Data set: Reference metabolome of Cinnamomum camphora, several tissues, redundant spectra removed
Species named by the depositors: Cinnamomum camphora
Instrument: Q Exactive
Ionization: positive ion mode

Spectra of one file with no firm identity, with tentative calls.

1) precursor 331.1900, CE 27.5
57.0706 [1470][C4H9+] 69.0706 [1270][C5H9+] 81.0705 [4160][C6H9+] 95.0859 [1450][C7H11+] 98.9846 [10000] 109.1015 [1479][C8H13+] 121.0651 [1140][C8H9O+] 149.0598 [1949][C9H9O2+] 177.0549 [1750][C10H9O3+] 215.1066 [2300][C14H15O2+] 243.1013 [990][C15H15O3+ loss of C5H12O] 271.1693 [3589][C18H23O2+ loss of C2H4O2] 299.1637 [1290][C19H23O3+ loss of CH4O] 313.2736 [870]
Call: Ion C20H27O4+, likely [M+H]+ of C20H26O4; structure open.
Structure candidates for C20H26O4 [M+H]+, most likely first: COC(=O)Cc1cc(OC)cc2c1OC(C)(CCC=C(C)C)C=C2 (in silico): 13% | COC(=O)c1c(C)cc2c(c1OC)C=CC(C)(CCC=C(C)C)O2: 10% | COC(=O)Cc1cc(OC)cc2c1C=CC(C)(CCC=C(C)C)O2 (in silico): 3% | something else: 74%

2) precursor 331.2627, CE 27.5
67.0550 [2021][C5H7+] 69.0706 [9087][C5H9+] 81.0704 [4484][C6H9+] 91.0546 [2336][C7H7+] 93.0704 [3148][C7H9+] 95.0860 [4671][C7H11+] 98.9846 [10000] 105.0702 [2696][C8H9+] 107.0857 [3137][C8H11+] 109.1014 [3335][C8H13+] 119.0857 [2300][C9H11+] 121.1011 [2311][C9H13+] 137.0597 [3415][C8H9O2+] 151.0754 [2625][C9H11O2+]
Call: The ion is C22H35O2+.

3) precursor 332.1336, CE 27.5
67.0552 [300] 69.0343 [790][C4H5O+] 85.0289 [990][C4H5O2+] 97.0289 [560][C5H5O2+] 106.0656 [370] 108.0810 [10000][C7H10N+] 123.0677 [330] 124.0758 [1591][C7H10NO+] 134.0601 [1260][C8H8NO+] 136.0755 [1220][C8H10NO+] 152.0705 [6792][C8H10NO2+] 170.0812 [780][C8H12NO3+] 314.1230 [4009][C14H20NO7+ loss of H2O] 332.1338 [5420][C14H22NO8+ precursor]
Call: [M+H]+ of C14H21NO8; a weak lead is Pyridoxine + O-Hex, Cc1ncc(COC2OC(CO)C(O)C(O)C2O)c(CO)c1O or something close to it.
Structure candidates for C14H21NO8 [M+H]+, most likely first: Pyridoxine + O-Hex, Cc1ncc(COC2OC(CO)C(O)C(O)C2O)c(CO)c1O: 24% | Cc1ncc(COCC2OC(O)C(O)C(O)C2O)c(CO)c1O: 6% | Cc1ncc(COC2(CO)OC(CO)C(O)C2O)c(CO)c1O: 4% | something else: 66%
